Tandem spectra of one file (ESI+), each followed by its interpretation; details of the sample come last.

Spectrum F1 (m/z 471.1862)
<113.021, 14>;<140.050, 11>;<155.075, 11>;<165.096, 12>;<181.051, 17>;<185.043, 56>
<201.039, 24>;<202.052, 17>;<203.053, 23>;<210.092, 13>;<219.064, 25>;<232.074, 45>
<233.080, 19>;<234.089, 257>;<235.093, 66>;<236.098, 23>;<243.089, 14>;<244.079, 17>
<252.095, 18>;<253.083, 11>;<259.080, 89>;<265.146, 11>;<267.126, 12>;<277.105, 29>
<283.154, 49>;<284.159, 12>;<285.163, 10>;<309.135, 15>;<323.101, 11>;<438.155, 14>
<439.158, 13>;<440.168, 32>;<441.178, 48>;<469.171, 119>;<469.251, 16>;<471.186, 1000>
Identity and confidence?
C20H32NaO11+; most likely C20H32O11 as [M+Na]+. No structure assigned. A better scan would help confirm this. It comes off at 2.8 min.
Chance of each structure for C20H32O11 [M+Na]+: 10% COc1cc(CCCO)cc(OC)c1OC(CO)COC1OC(CO)C(O)C(O)C1O (in silico) | 3% COc1cc(OC(CO)COC2OC(CO)C(O)C(O)C2O)c(OC)cc1CCCO | 87% none of these

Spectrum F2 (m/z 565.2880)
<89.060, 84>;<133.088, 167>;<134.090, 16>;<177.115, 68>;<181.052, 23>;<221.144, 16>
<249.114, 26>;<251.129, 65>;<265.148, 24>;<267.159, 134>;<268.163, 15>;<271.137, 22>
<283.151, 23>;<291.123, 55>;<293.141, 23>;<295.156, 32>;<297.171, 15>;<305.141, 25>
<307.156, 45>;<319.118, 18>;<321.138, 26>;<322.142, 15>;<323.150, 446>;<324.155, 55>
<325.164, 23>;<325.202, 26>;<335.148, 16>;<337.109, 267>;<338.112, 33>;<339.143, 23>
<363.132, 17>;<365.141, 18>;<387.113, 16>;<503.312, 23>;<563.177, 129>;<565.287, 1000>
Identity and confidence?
Tentative composition C24H46NaO13+. This ion alone may not settle the call. It comes off at 3.2 min.

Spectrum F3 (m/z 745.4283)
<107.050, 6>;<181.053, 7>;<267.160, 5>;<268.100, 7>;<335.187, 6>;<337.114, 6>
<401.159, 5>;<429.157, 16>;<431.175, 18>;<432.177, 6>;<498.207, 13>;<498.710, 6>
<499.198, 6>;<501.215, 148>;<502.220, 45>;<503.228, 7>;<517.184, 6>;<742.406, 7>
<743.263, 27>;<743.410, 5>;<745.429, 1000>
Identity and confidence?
[M+Na]+ of C32H66O17; a weak lead is HO-PEG16-OH, OCCOCCOCCOCCOCCOCCOCCOCCOCCOCCOCCOCCOCCOCCOCCOCCO or something close to it. This ion alone may not settle the call. It comes off at 3.6 min.

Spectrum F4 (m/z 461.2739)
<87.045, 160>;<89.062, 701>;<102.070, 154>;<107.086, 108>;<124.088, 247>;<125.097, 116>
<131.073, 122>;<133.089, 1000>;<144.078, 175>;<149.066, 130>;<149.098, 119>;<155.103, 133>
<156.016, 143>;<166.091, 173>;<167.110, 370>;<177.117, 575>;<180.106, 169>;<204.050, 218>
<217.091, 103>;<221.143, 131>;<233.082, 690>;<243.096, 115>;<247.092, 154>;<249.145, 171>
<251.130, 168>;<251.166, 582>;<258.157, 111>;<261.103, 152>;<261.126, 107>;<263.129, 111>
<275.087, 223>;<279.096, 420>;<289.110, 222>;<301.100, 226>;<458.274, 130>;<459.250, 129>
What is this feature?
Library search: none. No confident formula. By mass alone: 107.086 C8H11+, 87.045 C4H7O2+. It comes off at 3.8 min.

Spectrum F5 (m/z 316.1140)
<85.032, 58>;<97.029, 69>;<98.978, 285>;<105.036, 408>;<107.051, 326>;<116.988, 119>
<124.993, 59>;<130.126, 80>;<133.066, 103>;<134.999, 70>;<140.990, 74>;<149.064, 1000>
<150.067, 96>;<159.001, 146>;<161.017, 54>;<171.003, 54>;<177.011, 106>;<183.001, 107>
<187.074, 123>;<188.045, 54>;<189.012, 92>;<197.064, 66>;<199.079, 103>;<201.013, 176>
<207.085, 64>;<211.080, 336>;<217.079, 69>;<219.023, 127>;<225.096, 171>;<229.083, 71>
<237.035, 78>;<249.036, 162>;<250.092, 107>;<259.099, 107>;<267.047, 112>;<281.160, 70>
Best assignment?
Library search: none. Ranked ion formulas (unconfirmed): C16H18N3O2S+, score 0.10. It comes off at 4.1 min.

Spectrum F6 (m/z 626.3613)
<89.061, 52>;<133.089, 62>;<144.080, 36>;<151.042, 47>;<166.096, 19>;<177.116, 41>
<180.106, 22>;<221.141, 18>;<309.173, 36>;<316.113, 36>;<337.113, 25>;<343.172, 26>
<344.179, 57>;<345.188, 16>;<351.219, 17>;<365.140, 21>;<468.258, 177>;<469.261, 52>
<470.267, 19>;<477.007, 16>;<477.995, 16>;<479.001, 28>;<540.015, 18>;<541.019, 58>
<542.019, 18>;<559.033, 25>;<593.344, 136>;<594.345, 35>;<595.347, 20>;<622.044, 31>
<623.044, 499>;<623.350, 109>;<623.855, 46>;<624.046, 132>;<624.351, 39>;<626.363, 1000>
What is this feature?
Tentative composition C34H49N4O7+. What was isolated is the M+1 isotope of that ion. It comes off at 4.1 min.

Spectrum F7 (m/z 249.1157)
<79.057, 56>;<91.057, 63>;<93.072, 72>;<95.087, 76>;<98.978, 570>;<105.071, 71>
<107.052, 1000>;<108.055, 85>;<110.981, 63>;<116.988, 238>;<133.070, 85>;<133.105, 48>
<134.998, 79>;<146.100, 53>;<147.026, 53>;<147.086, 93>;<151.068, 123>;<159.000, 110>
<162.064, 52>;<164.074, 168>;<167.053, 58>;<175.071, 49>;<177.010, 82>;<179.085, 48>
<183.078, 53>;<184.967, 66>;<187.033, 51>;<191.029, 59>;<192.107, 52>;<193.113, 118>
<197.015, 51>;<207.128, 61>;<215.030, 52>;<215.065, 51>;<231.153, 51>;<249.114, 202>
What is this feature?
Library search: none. No confident formula. By mass alone: 95.087 C7H11+, 93.072 C7H9+. It comes off at 4.1 min.

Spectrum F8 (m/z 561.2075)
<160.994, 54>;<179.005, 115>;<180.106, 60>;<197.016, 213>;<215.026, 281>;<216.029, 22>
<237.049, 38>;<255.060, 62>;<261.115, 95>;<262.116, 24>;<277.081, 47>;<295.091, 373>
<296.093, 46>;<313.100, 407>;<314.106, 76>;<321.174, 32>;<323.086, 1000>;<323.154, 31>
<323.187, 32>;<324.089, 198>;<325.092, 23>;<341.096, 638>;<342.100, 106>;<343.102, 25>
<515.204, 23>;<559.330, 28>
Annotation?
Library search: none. Ranked ion formulas (unconfirmed): C27H33N2O11+, score 0.30. It comes off at 4.6 min.

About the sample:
Sample origin: Homo sapiens
Acquired on: impact
This injection: clinical group: healthy; extract: methanol-water (1:1); method: C18 reverse phase, positive ESI, Bruker Maxis Impact; material: feces
Title: SEED Grants - - Fecal
